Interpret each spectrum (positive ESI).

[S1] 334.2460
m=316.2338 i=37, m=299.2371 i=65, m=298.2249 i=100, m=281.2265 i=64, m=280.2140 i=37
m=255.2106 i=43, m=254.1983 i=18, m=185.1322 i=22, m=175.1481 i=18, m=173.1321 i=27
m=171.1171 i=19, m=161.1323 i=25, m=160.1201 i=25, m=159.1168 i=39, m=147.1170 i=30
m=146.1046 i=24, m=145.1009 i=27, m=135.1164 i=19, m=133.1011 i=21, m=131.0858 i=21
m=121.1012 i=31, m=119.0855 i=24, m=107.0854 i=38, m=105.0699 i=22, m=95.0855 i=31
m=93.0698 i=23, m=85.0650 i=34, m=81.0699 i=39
Mass differences fit 2 H2O to 298.2249, 3 H2O to 280.2140. Small ions: 131.0858 C10H11+, 119.0855 C9H11+, 107.0854 C8H11+, 105.0699 C8H9+, 95.0855 C7H11+, 93.0698 C7H9+, 85.0650 C5H9O+, 81.0699 C6H9+. No formula scored well. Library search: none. RT = 280 s

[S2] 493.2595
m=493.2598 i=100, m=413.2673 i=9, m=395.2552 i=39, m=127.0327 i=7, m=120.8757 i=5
Likely formula C25H42O6S ([M+Na]+, ion C25H42NaO6S+). Another ion of the same compound would help confirm this. RT = 282 s.
Annotated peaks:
  413.2673 C24H38NaO4+
  493.2598 precursor

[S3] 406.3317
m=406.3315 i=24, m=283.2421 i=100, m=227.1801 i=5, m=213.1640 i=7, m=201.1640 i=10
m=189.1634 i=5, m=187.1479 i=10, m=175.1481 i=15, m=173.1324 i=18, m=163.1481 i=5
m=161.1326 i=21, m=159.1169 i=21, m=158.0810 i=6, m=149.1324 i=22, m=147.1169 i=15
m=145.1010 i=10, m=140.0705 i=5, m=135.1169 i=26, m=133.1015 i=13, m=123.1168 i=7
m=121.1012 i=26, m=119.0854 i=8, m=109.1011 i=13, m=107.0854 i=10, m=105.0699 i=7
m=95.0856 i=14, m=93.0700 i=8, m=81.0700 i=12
The ion is C25H44NO3+. RT = 283 s.
Annotated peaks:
  81.0700 C6H9+
  93.0700 C7H9+
  95.0856 C7H11+
  105.0699 C8H9+
  107.0854 C8H11+
  109.1011 C8H13+
  119.0854 C9H11+
  123.1168 C9H15+
  140.0705 C7H10NO2+
  149.1324 C11H17+
  158.0810 C7H12NO3+
  159.1169 C12H15+
  161.1326 C12H17+
  163.1481 C12H19+
  173.1324 C13H17+
  175.1481 C13H19+
  187.1479 C14H19+
  189.1634 C14H21+
  201.1640 C15H21+
  213.1640 C16H21+
  406.3315 precursor

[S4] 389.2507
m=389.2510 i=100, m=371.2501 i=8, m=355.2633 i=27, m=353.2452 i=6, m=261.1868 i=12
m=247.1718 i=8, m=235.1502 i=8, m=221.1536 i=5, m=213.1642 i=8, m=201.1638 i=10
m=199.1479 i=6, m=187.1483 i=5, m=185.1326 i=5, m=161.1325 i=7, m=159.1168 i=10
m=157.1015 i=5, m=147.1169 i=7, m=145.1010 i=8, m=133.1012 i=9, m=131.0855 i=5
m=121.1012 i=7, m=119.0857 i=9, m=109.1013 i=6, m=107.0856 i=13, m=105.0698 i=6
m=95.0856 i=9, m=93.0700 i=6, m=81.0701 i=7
Mass differences fit H2S to 355.2633. Small ions: 161.1325 C12H17+, 159.1168 C12H15+, 157.1015 C12H13+, 131.0855 C10H11+, 119.0857 C9H11+, 109.1013 C8H13+, 107.0856 C8H11+, 105.0698 C8H9+, 95.0856 C7H11+, 93.0700 C7H9+, 81.0701 C6H9+. No formula scored well. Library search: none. RT = 285 s

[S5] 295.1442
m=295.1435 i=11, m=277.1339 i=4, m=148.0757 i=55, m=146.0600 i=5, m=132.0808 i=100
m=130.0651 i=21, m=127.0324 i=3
Ion formula probably C18H19N2O2+. RT = 286 s.
Annotated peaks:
  130.0651 C9H8N+
  132.0808 C9H10N+
  146.0600 C9H8NO+
  148.0757 C9H10NO+
  277.1339 C18H17N2O+
  295.1435 precursor

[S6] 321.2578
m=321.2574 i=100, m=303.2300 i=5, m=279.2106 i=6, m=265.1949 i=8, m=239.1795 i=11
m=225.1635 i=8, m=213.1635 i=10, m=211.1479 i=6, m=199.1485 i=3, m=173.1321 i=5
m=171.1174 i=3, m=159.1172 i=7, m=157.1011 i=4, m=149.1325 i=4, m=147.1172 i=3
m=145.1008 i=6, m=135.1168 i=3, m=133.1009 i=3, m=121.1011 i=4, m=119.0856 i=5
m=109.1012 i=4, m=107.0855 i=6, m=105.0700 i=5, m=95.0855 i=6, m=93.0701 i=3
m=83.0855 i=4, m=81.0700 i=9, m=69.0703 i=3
Ion formula probably C24H33+. RT = 286 s.
Annotated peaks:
  69.0703 C5H9+
  81.0700 C6H9+
  83.0855 C6H11+
  93.0701 C7H9+
  95.0855 C7H11+
  105.0700 C8H9+
  107.0855 C8H11+
  109.1012 C8H13+
  119.0856 C9H11+
  149.1325 C11H17+
  157.1011 C12H13+
  159.1172 C12H15+
  171.1174 C13H15+
  173.1321 C13H17+
  199.1485 C15H19+
  211.1479 C16H19+
  213.1635 C16H21+
  225.1635 C17H21+
  239.1795 C18H23+
  265.1949 C20H25+
  279.2106 C21H27+
  321.2574 precursor

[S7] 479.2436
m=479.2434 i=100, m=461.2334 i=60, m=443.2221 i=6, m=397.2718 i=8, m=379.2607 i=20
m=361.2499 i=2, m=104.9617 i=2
Mass differences fit H2O to 461.2334, 2 H2O to 443.2221. Tentative formulas, best first: C24H40NaO6S+ (78% of fragment height); C27H37ClN2NaO2+ (74% of fragment height). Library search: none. RT = 286 s

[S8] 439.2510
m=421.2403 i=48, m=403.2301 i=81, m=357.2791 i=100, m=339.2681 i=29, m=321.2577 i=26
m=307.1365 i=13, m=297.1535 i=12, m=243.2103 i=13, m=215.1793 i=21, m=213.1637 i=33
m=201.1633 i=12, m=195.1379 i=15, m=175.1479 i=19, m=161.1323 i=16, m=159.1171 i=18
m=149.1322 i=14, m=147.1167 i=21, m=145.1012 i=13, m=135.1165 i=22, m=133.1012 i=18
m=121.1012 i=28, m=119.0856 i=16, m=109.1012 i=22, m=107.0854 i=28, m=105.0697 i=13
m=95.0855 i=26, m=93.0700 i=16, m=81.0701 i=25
Ion formula probably C24H39O5S+. RT = 287 s.
Annotated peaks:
  81.0701 C6H9+
  93.0700 C7H9+
  95.0855 C7H11+
  105.0697 C8H9+
  107.0854 C8H11+
  109.1012 C8H13+
  119.0856 C9H11+
  149.1322 C11H17+
  159.1171 C12H15+
  161.1323 C12H17+
  175.1479 C13H19+
  195.1379 C12H19O2+
  201.1633 C15H21+
  213.1637 C16H21+
  215.1793 C16H23+
  243.2103 C18H27+
  307.1365 C17H23O3S+
  339.2681 C24H35O+
  357.2791 C24H37O2+
  403.2301 C24H35O3S+
  421.2403 C24H37O4S+

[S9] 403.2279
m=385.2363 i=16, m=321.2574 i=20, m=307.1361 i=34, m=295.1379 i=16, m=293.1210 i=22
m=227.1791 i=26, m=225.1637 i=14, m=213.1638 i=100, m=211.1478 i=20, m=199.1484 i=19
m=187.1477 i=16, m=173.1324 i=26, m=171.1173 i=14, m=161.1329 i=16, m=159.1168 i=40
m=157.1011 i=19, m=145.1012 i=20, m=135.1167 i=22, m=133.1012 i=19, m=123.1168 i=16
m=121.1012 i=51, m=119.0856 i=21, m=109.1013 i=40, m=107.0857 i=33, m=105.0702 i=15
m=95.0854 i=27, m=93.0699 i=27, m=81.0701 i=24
Small ions: 173.1324 C13H17+, 171.1173 C13H15+, 161.1329 C12H17+, 159.1168 C12H15+, 157.1011 C12H13+, 123.1168 C9H15+, 119.0856 C9H11+, 109.1013 C8H13+, 107.0857 C8H11+, 105.0702 C8H9+, 95.0854 C7H11+, 93.0699 C7H9+, 81.0701 C6H9+. Tentative formulas, best first: C27H31O3+ (86% of fragment height). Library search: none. RT = 287 s

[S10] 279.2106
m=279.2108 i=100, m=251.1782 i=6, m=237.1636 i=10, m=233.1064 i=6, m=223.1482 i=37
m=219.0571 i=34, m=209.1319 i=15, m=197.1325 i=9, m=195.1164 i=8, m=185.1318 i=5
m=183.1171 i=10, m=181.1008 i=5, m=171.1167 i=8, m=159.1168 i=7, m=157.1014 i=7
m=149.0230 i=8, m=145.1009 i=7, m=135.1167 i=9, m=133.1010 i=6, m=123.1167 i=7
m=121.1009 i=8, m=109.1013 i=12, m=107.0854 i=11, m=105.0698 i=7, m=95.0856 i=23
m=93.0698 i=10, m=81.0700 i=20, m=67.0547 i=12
Mass differences fit C2H4 to 251.1782, C3H6 to 237.1636, C4H8 to 223.1482. Small ions: 171.1167 C13H15+, 159.1168 C12H15+, 157.1014 C12H13+, 123.1167 C9H15+, 109.1013 C8H13+, 107.0854 C8H11+, 105.0698 C8H9+, 95.0856 C7H11+, 93.0698 C7H9+, 81.0700 C6H9+, 67.0547 C5H7+. No formula scored well. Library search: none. RT = 289 s

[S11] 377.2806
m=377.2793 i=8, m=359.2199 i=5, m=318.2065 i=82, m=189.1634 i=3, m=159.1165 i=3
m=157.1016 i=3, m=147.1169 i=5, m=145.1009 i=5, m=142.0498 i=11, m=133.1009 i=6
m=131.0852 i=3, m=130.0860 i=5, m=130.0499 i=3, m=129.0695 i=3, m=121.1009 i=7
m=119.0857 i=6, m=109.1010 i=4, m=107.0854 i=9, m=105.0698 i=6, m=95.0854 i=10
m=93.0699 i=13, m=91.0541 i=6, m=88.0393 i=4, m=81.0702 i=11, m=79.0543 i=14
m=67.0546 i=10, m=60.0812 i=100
Ion formula probably C22H37N2O3+. RT = 295 s.
Annotated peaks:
  60.0812 C3H10N+
  67.0546 C5H7+
  79.0543 C6H7+
  81.0702 C6H9+
  91.0541 C7H7+
  93.0699 C7H9+
  95.0854 C7H11+
  105.0698 C8H9+
  107.0854 C8H11+
  119.0857 C9H11+
  130.0860 C6H12NO2+
  142.0498 C6H8NO3+
  318.2065 C19H28NO3+
  377.2793 precursor

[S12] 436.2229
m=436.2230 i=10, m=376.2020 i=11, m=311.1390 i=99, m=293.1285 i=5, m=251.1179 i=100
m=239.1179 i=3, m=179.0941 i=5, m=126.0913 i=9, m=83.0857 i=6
Likely formula C25H29N3O4 ([M+H]+, ion C25H30N3O4+). RT = 296 s.
Annotated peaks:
  83.0857 C6H11+
  126.0913 C7H12NO+
  251.1179 C16H15N2O+
  293.1285 C18H17N2O2+
  311.1390 C18H19N2O3+
  376.2020 C23H26N3O2+
  436.2230 precursor

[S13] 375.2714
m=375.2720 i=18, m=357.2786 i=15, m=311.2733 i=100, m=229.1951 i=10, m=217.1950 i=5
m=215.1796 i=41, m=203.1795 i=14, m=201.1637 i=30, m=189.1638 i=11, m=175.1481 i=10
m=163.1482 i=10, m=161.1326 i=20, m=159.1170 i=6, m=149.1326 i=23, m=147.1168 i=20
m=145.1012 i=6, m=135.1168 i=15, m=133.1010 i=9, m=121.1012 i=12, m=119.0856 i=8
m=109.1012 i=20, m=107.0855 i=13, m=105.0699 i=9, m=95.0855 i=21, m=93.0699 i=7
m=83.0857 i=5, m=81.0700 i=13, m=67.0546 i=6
Small ions: 163.1482 C12H19+, 161.1326 C12H17+, 159.1170 C12H15+, 149.1326 C11H17+, 119.0856 C9H11+, 109.1012 C8H13+, 107.0855 C8H11+, 105.0699 C8H9+, 95.0855 C7H11+, 93.0699 C7H9+, 83.0857 C6H11+, 81.0700 C6H9+, 67.0546 C5H7+. Tentative formulas, best first: C24H39OS+ (95% of fragment height). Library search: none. RT = 303 s

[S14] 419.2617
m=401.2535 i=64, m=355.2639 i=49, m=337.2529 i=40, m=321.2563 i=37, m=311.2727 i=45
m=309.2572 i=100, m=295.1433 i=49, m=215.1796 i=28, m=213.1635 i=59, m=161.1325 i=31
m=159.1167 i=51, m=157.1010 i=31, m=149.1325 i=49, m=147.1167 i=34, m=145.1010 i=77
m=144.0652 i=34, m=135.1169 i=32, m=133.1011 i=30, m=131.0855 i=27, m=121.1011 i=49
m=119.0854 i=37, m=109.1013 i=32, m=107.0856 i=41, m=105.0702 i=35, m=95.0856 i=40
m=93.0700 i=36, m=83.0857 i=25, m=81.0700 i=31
Small ions: 161.1325 C12H17+, 159.1167 C12H15+, 157.1010 C12H13+, 149.1325 C11H17+, 144.0652 C6H10NO3+, 131.0855 C10H11+, 119.0854 C9H11+, 109.1013 C8H13+, 107.0856 C8H11+, 105.0702 C8H9+, 95.0856 C7H11+, 93.0700 C7H9+, 83.0857 C6H11+, 81.0700 C6H9+. No formula scored well. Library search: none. RT = 307 s

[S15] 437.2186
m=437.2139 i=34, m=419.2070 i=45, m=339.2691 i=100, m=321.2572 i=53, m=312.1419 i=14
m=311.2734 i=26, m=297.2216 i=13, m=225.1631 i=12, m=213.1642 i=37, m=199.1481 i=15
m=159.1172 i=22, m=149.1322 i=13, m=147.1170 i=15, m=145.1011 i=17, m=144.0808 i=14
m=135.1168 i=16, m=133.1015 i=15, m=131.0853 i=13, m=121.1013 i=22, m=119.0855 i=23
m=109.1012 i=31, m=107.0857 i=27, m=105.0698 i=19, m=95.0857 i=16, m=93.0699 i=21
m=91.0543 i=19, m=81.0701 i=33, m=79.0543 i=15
Mass differences fit H2O to 419.2070. Small ions: 159.1172 C12H15+, 149.1322 C11H17+, 144.0808 C10H10N+, 131.0853 C10H11+, 119.0855 C9H11+, 109.1012 C8H13+, 107.0857 C8H11+, 105.0698 C8H9+, 95.0857 C7H11+, 93.0699 C7H9+, 91.0543 C7H7+, 81.0701 C6H9+, 79.0543 C6H7+. No formula scored well. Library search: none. RT = 308 s

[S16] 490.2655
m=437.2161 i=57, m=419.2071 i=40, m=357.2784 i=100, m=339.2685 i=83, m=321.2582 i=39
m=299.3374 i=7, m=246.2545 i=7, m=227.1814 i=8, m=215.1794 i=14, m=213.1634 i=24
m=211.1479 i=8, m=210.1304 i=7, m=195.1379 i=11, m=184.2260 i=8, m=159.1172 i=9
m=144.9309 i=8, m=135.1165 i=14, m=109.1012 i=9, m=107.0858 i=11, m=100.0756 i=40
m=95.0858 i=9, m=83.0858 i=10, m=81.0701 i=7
Small ions: 159.1172 C12H15+, 109.1012 C8H13+, 107.0858 C8H11+, 100.0756 C5H10NO+, 95.0858 C7H11+, 83.0858 C6H11+, 81.0701 C6H9+. No formula scored well. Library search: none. RT = 309 s

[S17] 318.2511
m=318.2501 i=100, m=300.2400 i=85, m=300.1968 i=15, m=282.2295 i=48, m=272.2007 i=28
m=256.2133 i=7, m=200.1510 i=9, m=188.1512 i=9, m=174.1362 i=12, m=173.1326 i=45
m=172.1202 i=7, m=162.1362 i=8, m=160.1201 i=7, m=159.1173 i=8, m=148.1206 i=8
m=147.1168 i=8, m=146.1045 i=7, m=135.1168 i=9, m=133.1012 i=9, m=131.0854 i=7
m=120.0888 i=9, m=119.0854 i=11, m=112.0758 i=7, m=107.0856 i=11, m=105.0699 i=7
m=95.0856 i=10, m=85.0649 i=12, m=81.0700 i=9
Ion formula probably C21H33O2+. What was isolated is the M+1 isotope of that ion. RT = 314 s

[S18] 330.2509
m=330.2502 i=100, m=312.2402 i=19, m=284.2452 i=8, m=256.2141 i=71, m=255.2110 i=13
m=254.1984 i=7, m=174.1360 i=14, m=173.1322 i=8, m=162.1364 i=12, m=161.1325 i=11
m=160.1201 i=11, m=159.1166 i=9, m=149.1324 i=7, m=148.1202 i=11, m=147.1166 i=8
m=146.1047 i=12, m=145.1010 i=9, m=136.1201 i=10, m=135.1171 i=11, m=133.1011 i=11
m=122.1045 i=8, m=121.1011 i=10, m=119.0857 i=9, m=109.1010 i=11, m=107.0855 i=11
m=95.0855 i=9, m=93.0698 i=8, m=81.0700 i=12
Mass differences fit H2O to 312.2402, CH2O2 to 284.2452. Small ions: 161.1325 C12H17+, 149.1324 C11H17+, 119.0857 C9H11+, 109.1010 C8H13+, 107.0855 C8H11+, 95.0855 C7H11+, 93.0698 C7H9+, 81.0700 C6H9+. No formula scored well. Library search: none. RT = 314 s

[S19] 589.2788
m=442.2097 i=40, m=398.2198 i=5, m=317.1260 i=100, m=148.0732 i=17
Tentative formulas, best first: C34H38N4NaO4+ (95% of fragment height). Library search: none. RT = 315 s

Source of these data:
Source given for the study: environmental samples
MS platform: Q Exactive
Preparation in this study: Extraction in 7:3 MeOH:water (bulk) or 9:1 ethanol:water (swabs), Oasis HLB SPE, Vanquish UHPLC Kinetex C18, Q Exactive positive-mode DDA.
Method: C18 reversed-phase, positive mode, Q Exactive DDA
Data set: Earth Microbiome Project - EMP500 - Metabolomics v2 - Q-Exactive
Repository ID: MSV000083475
